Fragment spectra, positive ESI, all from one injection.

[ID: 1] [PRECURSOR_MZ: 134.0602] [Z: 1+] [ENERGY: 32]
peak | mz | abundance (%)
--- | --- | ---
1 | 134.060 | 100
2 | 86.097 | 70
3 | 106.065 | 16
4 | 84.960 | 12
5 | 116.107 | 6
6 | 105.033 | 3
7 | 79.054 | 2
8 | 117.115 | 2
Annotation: Ion formula probably C8H8NO+. Another ion of the same compound would help confirm this. The spectrum may be mixed. Retention time: 266 s.

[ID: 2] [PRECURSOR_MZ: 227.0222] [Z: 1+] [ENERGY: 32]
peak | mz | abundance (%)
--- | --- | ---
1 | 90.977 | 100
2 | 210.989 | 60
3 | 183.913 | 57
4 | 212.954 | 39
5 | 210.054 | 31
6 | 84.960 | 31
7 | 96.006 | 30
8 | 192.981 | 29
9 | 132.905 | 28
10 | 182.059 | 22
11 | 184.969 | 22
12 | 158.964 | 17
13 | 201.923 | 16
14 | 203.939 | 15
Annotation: Likely inorganic or metal-containing ion. This scan alone may not settle the call. Confidence 0.78. The spectrum may be mixed. Retention time: 272 s.

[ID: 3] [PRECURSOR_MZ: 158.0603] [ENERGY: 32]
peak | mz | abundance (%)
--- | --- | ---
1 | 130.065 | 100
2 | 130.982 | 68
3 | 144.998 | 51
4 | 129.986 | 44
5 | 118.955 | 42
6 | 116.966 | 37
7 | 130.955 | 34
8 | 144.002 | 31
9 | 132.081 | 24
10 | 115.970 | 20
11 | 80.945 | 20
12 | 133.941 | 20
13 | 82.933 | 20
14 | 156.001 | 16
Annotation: Composition C10H8NO+; not identified further. May be an in-source fragment. Some main peaks are unassigned, so the spectrum may be mixed. The spectrum may be mixed. Retention time: 271 s.

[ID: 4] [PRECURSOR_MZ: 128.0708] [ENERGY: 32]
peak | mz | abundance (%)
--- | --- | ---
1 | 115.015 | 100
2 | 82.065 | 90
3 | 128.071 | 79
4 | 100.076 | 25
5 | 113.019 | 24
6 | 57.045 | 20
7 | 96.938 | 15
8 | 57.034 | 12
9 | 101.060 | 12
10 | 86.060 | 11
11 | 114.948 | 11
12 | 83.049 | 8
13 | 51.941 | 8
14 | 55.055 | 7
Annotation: Composition C6H10NO2+; not identified further. The spectrum may be mixed. Retention time: 278 s.

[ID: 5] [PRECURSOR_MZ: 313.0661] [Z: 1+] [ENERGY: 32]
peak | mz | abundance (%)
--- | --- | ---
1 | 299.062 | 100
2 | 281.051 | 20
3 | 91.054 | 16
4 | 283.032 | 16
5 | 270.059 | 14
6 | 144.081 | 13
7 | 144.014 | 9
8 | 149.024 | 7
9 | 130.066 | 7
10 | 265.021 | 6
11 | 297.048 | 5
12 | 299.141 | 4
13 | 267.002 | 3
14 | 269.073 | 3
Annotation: Low-mass fragments fit 144.081 C10H10N+, 130.066 C9H8N+, 91.054 C7H7+. The spectrum may be mixed. Retention time: 269 s.

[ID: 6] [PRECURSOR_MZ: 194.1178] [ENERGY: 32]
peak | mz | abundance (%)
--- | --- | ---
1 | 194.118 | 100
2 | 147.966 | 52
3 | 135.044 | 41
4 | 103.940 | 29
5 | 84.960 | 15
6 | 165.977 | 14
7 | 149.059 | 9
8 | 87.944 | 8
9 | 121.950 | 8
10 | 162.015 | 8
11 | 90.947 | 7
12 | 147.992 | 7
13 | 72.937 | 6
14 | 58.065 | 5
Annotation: Losses from the precursor: C3H9N to 135.044. Low-mass fragments fit 58.065 C3H8N+. The spectrum may be mixed. Retention time: 262 s.

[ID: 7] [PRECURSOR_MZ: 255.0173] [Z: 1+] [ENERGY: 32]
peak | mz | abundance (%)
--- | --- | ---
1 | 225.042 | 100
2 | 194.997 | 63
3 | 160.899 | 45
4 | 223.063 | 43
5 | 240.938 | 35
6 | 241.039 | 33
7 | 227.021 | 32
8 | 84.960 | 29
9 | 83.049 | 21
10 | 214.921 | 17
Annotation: Losses from the precursor: C2H4O2 to 194.997. Low-mass fragments fit 83.049 C5H7O+. Retention time: 265 s.

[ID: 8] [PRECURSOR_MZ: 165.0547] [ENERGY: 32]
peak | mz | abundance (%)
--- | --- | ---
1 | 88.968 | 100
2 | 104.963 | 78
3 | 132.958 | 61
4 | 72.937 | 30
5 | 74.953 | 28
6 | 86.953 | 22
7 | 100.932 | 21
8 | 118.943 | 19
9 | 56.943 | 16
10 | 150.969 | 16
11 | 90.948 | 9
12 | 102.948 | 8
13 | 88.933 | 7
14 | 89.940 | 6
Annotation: Likely inorganic or metal-containing ion. Confidence 0.80. The spectrum may be mixed. Retention time: 283 s.

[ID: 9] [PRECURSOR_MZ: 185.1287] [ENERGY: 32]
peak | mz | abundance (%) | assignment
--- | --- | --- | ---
1 | 126.092 | 100 | C7H12NO+ from *CCCN1CCCC1=O
2 | 185.129 | 31 | C9H17N2O2+ (precursor)
3 | 125.108 | 26 | C7H13N2+ (loss of C2H4O2)
4 | 143.118 | 17 | C7H15N2O+ (loss of C2H2O)
5 | 100.076 | 6 | C5H10NO+ (loss of C4H7NO)
6 | 144.998 | 5 | 
7 | 98.060 | 5 | C5H8NO+ (loss of C4H9NO)
8 | 106.964 | 2 | 
Annotation: Likely N-[3-(2-oxopyrrolidin-1-yl)propyl]acetamide, CC(=O)NCCCN1CCCC1=O (C9H16N2O2, [M+H]+). Confidence 0.75. The spectrum may be mixed. Retention time: 274 s.
Candidates for C9H16N2O2 [M+H]+, with the chance of each: N-[3-(2-oxopyrrolidin-1-yl)propyl]acetamide, CC(=O)NCCCN1CCCC1=O (0.75) | none of these (0.25)

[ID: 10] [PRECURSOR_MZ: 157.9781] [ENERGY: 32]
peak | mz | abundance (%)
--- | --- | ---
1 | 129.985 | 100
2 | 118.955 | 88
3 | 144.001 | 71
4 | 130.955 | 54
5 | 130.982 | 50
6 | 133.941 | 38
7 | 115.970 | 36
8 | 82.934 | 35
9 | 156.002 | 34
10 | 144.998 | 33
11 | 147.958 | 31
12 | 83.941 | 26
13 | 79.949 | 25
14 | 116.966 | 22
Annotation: Likely inorganic or metal-containing ion. Confidence 0.80. The spectrum may be mixed. Retention time: 275 s.

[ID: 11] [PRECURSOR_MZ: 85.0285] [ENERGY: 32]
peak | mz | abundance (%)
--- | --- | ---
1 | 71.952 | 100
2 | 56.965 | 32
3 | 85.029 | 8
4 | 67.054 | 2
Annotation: Ion formula probably C4H5O2+. Another ion of the same compound would help confirm this. The spectrum may be mixed. Retention time: 275 s.

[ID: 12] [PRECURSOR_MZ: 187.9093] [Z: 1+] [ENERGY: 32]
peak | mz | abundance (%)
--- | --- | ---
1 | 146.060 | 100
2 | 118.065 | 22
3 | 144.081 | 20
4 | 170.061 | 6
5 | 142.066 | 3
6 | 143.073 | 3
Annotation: Not annotated. The spectrum may be mixed. Retention time: 270 s.

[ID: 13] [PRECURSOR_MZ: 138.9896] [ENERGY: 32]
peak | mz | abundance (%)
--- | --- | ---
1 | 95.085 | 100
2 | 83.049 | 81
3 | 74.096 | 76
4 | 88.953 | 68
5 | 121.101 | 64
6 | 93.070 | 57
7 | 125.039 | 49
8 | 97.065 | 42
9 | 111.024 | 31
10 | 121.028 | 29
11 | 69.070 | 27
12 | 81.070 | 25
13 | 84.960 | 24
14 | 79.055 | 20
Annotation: Not annotated. The spectrum may be mixed. Retention time: 278 s.

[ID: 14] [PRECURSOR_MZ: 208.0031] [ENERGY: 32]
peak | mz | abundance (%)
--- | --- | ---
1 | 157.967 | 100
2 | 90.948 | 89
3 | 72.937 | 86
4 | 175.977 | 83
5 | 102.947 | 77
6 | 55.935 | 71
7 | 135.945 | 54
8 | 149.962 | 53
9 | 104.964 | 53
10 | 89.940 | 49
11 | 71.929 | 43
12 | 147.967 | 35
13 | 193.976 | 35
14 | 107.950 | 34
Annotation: Likely inorganic or metal-containing ion. Confidence 0.80. The spectrum may be mixed. Retention time: 275 s.

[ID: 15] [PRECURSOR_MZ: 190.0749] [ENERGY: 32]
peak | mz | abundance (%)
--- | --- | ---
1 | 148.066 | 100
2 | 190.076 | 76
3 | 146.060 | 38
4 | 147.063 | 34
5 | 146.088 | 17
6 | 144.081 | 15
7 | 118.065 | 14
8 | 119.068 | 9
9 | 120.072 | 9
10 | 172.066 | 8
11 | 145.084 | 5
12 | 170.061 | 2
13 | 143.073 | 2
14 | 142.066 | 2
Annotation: Low-mass fragments fit 144.081 C10H10N+, 118.065 C8H8N+. Retention time: 269 s.

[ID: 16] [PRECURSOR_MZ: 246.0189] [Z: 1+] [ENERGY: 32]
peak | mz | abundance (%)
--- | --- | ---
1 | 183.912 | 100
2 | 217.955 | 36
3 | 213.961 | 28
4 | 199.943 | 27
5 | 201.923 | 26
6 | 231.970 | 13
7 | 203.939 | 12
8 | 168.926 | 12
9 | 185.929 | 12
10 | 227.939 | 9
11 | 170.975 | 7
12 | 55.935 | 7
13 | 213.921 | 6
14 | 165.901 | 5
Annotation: Likely inorganic or metal-containing ion. Confidence 0.80. The spectrum may be mixed. Retention time: 265 s.

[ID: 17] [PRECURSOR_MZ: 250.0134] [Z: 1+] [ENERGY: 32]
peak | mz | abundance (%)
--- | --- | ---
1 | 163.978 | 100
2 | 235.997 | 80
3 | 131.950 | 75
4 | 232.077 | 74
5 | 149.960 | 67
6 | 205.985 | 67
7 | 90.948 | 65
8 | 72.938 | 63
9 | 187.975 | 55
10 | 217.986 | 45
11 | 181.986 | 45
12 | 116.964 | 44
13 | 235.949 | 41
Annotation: Likely inorganic or metal-containing ion. Confidence 0.80. Retention time: 284 s.

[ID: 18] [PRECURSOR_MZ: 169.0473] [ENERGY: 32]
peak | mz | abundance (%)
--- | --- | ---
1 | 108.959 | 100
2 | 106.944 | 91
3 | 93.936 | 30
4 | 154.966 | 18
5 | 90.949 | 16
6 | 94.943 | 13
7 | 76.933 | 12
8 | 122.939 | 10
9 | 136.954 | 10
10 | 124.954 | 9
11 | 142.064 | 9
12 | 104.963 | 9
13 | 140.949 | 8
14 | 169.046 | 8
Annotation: Ion formula probably C6H10NaO4+. Another ion of the same compound would help confirm this. Some main peaks are unassigned, so the spectrum may be mixed. The spectrum may be mixed. Retention time: 270 s.

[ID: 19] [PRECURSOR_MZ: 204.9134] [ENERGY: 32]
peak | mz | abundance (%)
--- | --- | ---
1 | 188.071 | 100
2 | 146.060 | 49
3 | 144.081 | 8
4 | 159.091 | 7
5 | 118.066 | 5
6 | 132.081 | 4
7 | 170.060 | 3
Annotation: No confident match or formula. The spectrum may be mixed. Retention time: 270 s.

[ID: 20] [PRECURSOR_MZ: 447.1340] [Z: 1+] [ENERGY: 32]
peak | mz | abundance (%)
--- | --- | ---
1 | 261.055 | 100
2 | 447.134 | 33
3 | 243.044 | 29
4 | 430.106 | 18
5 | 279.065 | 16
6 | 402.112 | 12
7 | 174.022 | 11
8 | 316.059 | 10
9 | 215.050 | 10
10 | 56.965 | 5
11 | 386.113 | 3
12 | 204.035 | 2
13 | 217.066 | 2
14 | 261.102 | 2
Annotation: Losses from the precursor: CH3NO to 402.112. Formula candidates: C20H23N4O6S+, score 0.35. Retention time: 269 s.

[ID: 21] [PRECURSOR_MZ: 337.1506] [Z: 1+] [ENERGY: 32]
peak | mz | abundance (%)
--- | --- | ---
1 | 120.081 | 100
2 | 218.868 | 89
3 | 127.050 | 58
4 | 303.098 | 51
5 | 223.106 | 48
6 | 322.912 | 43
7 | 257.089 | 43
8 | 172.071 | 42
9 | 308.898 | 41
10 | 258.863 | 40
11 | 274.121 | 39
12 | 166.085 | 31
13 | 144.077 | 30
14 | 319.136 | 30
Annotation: Ion formula probably C15H21N4O5+. Retention time: 280 s.

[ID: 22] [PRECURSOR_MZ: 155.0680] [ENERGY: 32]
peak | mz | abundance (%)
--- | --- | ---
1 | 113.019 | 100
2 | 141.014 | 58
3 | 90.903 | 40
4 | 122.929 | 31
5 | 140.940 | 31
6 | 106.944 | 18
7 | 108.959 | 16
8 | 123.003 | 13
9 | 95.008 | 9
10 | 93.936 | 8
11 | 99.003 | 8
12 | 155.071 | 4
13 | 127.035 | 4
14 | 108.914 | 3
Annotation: Ion formula probably C6H12NaO3+. This spectrum alone may not be enough to confirm it. Some main peaks are unassigned, so the spectrum may be mixed. The spectrum may be mixed. Retention time: 281 s.

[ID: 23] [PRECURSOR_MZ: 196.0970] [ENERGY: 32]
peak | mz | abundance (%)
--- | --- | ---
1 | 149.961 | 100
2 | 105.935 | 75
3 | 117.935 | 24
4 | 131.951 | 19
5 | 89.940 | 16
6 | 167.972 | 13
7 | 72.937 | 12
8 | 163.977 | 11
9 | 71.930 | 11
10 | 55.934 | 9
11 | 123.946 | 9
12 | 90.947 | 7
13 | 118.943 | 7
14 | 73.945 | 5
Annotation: Ion formula probably C10H14NO3+. Some main peaks are unassigned, so the spectrum may be mixed. The spectrum may be mixed. Retention time: 268 s.

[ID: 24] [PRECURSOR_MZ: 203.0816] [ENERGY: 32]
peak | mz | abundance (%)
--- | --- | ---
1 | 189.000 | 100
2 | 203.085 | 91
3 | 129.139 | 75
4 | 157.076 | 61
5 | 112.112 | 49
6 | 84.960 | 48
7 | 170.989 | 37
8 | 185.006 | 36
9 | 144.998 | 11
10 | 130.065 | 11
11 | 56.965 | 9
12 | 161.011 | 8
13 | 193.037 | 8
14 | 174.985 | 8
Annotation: Losses from the precursor: CH2O2 to 157.076. Low-mass fragments fit 157.076 C10H9N2+, 130.065 C9H8N+. The spectrum may be mixed. Retention time: 270 s.

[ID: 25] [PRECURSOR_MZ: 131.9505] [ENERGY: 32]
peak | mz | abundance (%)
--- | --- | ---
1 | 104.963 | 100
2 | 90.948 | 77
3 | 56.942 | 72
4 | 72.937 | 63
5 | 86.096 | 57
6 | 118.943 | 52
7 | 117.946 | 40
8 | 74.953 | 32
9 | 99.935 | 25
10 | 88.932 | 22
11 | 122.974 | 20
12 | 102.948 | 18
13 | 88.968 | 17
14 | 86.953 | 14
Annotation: Likely inorganic or metal-containing ion. Confidence 0.80. The spectrum may be mixed. Retention time: 277 s.

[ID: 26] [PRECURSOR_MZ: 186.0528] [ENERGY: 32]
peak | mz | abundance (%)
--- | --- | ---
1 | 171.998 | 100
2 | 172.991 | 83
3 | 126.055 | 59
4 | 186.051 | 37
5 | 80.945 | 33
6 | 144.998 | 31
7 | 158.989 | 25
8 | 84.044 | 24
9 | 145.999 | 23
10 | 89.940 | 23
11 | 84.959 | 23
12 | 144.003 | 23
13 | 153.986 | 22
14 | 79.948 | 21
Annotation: Ion formula probably C9H9NNaO2+. Another ion of the same compound would help confirm this. Some main peaks are unassigned, so the spectrum may be mixed. Retention time: 266 s.

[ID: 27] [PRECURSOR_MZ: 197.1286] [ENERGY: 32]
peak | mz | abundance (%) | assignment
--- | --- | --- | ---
1 | 70.065 | 100 | C4H8N+ (loss of C6H9NO2)
2 | 116.071 | 89 | C5H10NO2+ (loss of C5H7N)
3 | 197.128 | 60 | C10H17N2O2+ (precursor)
4 | 82.065 | 60 | C5H8N+ (loss of C5H9NO2)
5 | 150.966 | 44 | 
6 | 132.959 | 31 | 
7 | 134.097 | 27 | C9H12N+ (loss of CH5NO2)
8 | 105.935 | 25 | 
9 | 104.963 | 22 | 
10 | 149.961 | 20 | 
11 | 106.935 | 14 | 
12 | 168.974 | 11 | 
13 | 162.091 | 11 | C10H12NO+ (loss of H2O + NH3)
14 | 136.954 | 10 | 
Annotation: Ion formula probably C10H17N2O2+. Confidence 0.59. The spectrum may be mixed. Retention time: 276 s.

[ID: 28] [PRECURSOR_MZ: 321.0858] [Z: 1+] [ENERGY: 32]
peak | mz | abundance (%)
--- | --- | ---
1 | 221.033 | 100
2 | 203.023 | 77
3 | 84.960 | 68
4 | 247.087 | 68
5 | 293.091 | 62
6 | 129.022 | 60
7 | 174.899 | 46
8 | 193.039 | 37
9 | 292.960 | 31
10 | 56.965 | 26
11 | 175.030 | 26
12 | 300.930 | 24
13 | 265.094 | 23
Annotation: Likely calcium adduct ion: CaC11H21O8+. Confidence 0.71. Retention time: 265 s.

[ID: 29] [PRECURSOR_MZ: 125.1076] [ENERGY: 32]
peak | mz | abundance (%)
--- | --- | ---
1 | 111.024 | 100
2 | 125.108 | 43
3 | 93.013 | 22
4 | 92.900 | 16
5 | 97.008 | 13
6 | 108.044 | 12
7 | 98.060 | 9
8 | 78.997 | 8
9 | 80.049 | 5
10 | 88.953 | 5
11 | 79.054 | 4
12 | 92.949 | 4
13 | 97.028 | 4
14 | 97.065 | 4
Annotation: Composition C7H13N2+; not identified further. Another ion of the same compound would help confirm this. Some main peaks are unassigned, so the spectrum may be mixed. The spectrum may be mixed. Retention time: 277 s.

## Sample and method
Organism: Homo sapiens
Instrument: Thermo Q Exactive HF-X Orbitrap
Material: NIST SRM 1950 blood plasma
Run type: standard
Run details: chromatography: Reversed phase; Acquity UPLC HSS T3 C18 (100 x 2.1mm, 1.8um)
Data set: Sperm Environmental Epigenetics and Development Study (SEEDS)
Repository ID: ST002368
